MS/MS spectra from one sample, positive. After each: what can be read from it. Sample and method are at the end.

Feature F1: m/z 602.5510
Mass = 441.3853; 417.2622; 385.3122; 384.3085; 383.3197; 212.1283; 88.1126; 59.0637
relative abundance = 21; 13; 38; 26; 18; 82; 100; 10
Best ion formula, uncertain: C37H73NNaO3+. Another ion of the same compound would help confirm this. Eluted at 466 s.

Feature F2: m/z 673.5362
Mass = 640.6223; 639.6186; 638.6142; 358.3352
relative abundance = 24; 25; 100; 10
Likely inorganic or metal-containing ion. Eluted at 553 s.

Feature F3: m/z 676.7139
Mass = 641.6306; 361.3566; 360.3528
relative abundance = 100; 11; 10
Likely inorganic or metal-containing ion. Eluted at 554 s.

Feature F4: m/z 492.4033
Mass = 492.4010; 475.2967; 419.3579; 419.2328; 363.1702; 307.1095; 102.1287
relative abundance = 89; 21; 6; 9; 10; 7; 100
By mass alone: 102.1287 C6H16N+. Tentative formulas, best first: C30H54NO4+ 0.21. Eluted at 410 s.

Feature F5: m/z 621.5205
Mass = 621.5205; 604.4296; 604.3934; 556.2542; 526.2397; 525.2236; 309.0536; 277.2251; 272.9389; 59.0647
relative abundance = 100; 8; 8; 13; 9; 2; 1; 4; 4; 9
Composition C37H69N2O5+; not identified further. Another ion of the same compound would help confirm this. Eluted at 409 s.

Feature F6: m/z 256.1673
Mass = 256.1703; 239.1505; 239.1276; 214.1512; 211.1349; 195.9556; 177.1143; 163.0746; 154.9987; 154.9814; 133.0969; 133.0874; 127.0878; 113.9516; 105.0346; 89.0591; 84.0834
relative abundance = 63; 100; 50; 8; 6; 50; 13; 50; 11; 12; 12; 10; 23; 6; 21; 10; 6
By mass alone: 133.0969 C5H13N2O2+, 127.0878 C6H11N2O+. Eluted at 515 s.

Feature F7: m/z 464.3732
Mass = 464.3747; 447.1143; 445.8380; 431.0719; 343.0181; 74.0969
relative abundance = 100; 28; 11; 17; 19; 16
Best ion formula, uncertain: C28H50NO4+. A better scan would help confirm this. Eluted at 468 s.

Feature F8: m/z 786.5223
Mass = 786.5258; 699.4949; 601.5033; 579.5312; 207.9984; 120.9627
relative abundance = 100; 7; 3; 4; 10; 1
Ion C40H78NNaO10P+, likely [M+Na]+ of C40H78NO10P; structure open. Class: Glycerophospholipids. Eluted at 528 s.
Annotated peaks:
- 207.9984: C3H8NNaO6P+
- 601.5033: C35H69O7+
- 786.5258: C40H78NNaO10P+ precursor

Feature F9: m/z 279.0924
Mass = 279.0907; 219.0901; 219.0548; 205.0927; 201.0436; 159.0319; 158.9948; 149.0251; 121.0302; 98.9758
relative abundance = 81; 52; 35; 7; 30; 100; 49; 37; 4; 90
Likely metal adduct ion. Eluted at 467 s.

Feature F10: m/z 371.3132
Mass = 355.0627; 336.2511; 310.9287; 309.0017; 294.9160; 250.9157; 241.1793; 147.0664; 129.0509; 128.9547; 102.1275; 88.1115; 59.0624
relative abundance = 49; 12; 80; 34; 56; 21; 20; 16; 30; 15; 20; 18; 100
By mass alone: 102.1275 C6H16N+, 88.1115 C5H14N+. Eluted at 477 s.

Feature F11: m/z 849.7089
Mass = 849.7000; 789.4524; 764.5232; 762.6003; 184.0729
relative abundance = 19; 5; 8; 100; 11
Best ion formula, uncertain: C47H98N2O8P+. Eluted at 447 s.
Annotated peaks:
- 184.0729: C5H15NO4P+
- 762.6003: C42H85NO8P+
- 849.7000: C47H98N2O8P+ precursor

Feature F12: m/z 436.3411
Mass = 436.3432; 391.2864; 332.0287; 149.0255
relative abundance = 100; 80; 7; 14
Composition C26H46NO4+; not identified further. A better scan would help confirm this. Eluted at 407 s.
Chance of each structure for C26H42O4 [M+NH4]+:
- Diisononyl phthalate, CC(C)CCCCCCOC(=O)c1ccccc1C(=O)OCCCCCCC(C)C, p=0.13
- Octyl decyl phthalate, CCCCCCCCCCOC(=O)c1ccccc1C(=O)OCCCCCCCC, p=0.03
- something else, p=0.84
Annotated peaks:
- 391.2864: C24H39O4+
- 436.3432: C26H46NO4+ precursor

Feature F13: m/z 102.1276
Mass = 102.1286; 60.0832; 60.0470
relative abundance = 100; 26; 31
Best ion formula, uncertain: C6H16N+. Eluted at 420 s.

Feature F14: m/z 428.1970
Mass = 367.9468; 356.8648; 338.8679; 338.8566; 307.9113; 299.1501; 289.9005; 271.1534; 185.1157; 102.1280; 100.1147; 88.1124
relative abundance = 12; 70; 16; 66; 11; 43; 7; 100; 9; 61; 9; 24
By mass alone: 102.1280 C6H16N+, 88.1124 C5H14N+. Eluted at 525 s.

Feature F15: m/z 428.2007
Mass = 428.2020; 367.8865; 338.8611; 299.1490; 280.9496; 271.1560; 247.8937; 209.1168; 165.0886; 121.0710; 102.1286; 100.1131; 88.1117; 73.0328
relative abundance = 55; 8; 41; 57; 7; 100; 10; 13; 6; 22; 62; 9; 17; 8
By mass alone: 102.1286 C6H16N+, 100.1131 C6H14N+, 88.1117 C5H14N+. Eluted at 478 s.

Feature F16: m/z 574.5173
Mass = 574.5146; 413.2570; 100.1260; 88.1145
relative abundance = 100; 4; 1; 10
Composition C35H69NNaO3+; not identified further. Another ion of the same compound would help confirm this. Eluted at 471 s.

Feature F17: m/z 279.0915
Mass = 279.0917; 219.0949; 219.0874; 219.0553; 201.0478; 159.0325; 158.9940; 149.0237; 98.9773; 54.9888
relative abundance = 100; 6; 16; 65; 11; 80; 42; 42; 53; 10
Likely metal adduct ion. Eluted at 414 s.

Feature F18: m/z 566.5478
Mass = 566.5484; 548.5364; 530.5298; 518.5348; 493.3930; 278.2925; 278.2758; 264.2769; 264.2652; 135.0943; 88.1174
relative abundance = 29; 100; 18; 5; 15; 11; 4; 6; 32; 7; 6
Ion C36H72NO3+, likely [M+H]+ of C36H71NO3; structure open. A better scan would help confirm this. Eluted at 446 s.
Annotated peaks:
- 530.5298: C36H68NO+
- 548.5364: C36H70NO2+
- 566.5484: C36H72NO3+ precursor

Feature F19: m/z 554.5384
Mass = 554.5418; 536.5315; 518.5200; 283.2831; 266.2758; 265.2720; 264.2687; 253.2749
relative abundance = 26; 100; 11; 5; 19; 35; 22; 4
Best ion formula, uncertain: C35H70NO3+. The selected precursor is its M+2 isotope peak. Eluted at 425 s.

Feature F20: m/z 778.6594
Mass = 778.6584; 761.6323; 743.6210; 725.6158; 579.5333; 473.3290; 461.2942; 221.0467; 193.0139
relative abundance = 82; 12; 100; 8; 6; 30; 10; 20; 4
Precursor loses NH3 to 761.6323, H2O + NH3 to 743.6210. Eluted at 575 s.

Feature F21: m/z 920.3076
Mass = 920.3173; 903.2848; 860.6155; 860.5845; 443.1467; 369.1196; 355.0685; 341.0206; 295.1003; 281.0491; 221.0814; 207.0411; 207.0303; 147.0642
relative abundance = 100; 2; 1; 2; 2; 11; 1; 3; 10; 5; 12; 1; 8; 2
Likely siloxane background ion. Eluted at 581 s.

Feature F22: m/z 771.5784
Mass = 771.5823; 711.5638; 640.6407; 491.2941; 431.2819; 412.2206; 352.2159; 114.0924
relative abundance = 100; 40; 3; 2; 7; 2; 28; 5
Precursor loses C2H4O2 to 711.5638. By mass alone: 114.0924 C6H12NO+. Eluted at 555 s.

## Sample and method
Material: lipid standards
Run type: standard
Method: QTOF positive mode
Project: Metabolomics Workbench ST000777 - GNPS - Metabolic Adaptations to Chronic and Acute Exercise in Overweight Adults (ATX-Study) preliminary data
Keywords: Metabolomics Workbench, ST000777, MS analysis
